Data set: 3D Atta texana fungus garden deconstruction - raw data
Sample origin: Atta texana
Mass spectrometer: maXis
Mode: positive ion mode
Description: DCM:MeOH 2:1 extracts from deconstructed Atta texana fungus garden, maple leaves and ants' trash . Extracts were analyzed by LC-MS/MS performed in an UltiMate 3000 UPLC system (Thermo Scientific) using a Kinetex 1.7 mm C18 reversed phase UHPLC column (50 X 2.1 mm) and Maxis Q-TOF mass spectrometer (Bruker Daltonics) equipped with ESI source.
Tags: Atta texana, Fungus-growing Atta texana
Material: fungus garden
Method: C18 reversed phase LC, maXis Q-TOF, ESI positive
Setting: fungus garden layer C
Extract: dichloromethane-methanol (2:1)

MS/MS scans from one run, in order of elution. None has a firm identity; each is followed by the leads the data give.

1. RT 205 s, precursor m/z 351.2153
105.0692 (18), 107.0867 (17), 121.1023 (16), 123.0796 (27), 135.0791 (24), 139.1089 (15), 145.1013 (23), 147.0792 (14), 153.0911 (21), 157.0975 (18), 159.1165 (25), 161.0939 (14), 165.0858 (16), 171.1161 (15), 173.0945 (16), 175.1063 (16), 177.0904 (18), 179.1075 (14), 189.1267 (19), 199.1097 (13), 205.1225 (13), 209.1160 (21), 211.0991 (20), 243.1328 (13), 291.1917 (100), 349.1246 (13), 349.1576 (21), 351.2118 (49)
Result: Composition C20H31O5+; not identified further.

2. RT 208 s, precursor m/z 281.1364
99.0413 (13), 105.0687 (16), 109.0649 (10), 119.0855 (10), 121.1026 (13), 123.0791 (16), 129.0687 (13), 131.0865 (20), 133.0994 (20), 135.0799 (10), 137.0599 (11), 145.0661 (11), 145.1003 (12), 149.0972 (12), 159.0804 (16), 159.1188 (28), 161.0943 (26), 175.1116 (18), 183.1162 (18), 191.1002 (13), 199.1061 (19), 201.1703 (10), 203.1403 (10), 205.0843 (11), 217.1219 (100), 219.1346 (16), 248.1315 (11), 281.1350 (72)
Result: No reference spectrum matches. Formula: undetermined. By mass alone: 119.0855 C9H11+, 109.0649 C7H9O+.

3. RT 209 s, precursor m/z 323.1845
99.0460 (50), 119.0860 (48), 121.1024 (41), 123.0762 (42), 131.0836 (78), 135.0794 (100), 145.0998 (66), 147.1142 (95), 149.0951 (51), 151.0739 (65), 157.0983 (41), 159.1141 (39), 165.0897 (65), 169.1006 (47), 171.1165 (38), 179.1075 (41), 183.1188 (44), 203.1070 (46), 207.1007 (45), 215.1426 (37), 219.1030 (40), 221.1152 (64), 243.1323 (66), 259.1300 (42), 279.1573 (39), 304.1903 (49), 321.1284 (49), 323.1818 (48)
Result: Ion formula probably C18H27O5+.

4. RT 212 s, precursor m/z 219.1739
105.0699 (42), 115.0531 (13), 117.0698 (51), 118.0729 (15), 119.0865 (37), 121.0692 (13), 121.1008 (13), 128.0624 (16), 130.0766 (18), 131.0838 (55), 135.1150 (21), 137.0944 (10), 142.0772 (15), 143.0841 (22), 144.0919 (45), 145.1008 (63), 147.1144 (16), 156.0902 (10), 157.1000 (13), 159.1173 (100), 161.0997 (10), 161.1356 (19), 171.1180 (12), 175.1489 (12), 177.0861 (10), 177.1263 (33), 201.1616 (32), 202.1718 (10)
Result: Composition C15H23O+; not identified further.

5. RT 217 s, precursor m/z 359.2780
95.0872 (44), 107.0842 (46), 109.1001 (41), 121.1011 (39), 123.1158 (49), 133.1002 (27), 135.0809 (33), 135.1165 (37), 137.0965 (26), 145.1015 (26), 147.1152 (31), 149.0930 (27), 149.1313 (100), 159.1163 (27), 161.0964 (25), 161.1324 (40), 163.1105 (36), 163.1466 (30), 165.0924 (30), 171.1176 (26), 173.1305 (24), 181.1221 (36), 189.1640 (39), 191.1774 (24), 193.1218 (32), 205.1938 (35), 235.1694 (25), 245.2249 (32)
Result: Ion formula probably C20H39O5+.

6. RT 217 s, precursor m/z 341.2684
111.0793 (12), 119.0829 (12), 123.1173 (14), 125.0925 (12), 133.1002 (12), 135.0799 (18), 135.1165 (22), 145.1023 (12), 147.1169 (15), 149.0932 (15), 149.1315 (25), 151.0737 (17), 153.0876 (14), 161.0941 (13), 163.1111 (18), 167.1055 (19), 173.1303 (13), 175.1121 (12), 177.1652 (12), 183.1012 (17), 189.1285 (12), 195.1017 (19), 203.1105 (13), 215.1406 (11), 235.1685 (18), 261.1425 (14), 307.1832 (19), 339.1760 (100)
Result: Ion formula probably C20H37O4+. Much of the strong signal is not assigned to this ion.

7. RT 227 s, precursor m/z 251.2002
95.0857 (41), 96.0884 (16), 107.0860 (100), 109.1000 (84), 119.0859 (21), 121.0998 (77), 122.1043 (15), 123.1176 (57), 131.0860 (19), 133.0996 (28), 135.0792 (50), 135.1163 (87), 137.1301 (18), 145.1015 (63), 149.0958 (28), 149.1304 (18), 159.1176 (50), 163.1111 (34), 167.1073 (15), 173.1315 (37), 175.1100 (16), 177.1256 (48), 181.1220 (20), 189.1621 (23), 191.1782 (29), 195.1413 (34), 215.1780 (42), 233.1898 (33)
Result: Composition C16H27O2+; not identified further. A better scan would help confirm this.

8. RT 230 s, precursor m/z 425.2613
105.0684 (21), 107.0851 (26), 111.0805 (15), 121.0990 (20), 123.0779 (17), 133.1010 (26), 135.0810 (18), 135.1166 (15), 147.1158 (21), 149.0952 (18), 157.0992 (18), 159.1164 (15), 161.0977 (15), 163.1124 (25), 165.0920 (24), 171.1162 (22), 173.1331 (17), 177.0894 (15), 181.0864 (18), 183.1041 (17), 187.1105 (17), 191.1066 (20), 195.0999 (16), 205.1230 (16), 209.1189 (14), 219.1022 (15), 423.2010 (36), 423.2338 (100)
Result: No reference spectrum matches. Formula: undetermined. By mass alone: 173.1331 C13H17+, 171.1162 C13H15+, 163.1124 C11H15O+, 159.1164 C12H15+, 135.0810 C9H11O+, 111.0805 C7H11O+, 107.0851 C8H11+.

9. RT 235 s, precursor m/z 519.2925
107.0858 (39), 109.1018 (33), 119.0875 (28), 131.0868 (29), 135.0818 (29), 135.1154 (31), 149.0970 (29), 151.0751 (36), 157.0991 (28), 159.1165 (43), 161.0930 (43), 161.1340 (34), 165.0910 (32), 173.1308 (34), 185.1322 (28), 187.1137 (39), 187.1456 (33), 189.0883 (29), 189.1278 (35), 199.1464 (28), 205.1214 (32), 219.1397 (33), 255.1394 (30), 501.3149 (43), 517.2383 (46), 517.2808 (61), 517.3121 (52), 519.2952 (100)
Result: Ion formula probably C29H43O8+. A better scan would help confirm this.

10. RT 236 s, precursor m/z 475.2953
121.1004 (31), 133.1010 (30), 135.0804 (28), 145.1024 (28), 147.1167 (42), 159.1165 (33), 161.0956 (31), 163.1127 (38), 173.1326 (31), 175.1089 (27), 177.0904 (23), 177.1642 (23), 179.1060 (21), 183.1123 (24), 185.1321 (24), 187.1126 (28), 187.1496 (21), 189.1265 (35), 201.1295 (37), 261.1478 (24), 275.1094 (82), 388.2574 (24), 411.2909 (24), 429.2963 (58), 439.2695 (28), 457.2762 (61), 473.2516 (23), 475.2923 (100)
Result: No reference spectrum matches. Formula: undetermined. By mass alone: 173.1326 C13H17+, 159.1165 C12H15+, 135.0804 C9H11O+.

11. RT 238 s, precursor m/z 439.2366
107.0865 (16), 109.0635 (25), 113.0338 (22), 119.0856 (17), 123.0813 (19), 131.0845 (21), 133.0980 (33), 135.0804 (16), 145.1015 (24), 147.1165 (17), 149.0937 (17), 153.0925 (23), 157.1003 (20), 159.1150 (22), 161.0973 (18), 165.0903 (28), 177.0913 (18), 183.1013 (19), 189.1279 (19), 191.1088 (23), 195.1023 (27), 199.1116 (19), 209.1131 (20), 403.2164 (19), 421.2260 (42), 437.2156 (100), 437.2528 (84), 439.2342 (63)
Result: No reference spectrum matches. Formula: undetermined. Mass differences fit H2O to 421.2260, 2 H2O to 403.2164. By mass alone: 157.1003 C12H13+, 135.0804 C9H11O+, 119.0856 C9H11+, 113.0338 C4H5N2O2+.

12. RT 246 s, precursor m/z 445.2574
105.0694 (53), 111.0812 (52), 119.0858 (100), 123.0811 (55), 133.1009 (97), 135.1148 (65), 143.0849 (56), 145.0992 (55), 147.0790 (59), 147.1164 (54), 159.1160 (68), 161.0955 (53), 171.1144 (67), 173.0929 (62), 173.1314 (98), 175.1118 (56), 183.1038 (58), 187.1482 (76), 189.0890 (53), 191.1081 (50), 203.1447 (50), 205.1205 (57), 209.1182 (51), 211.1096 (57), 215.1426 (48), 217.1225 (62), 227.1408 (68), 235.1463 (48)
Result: Ion formula probably C26H37O6+.

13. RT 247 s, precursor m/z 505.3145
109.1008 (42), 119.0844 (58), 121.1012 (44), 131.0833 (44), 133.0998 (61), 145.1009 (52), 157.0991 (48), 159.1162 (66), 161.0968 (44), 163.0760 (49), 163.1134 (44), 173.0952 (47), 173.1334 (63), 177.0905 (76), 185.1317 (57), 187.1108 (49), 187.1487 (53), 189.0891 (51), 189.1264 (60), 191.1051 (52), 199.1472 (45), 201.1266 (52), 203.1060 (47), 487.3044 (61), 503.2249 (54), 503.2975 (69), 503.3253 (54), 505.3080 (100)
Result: Ion formula probably C29H45O7+.

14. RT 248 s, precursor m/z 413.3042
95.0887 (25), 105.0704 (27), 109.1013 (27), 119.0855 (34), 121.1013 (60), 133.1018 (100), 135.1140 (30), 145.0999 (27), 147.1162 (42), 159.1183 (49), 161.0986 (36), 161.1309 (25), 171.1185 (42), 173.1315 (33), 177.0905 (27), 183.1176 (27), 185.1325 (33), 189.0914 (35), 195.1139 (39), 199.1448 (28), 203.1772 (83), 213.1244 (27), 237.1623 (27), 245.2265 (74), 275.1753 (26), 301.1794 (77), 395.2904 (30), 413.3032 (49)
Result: Composition C27H41O3+; not identified further.

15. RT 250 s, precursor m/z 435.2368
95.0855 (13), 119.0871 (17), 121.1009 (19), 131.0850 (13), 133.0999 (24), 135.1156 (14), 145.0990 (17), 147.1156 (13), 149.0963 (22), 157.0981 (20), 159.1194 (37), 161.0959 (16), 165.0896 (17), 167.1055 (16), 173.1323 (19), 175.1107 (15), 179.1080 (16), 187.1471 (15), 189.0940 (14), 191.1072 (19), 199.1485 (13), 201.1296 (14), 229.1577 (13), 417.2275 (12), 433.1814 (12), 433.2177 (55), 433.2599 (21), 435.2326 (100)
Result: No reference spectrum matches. Formula: undetermined. Mass differences fit H2O to 417.2275. By mass alone: 173.1323 C13H17+, 149.0963 C10H13O+, 131.0850 C10H11+, 95.0855 C7H11+.
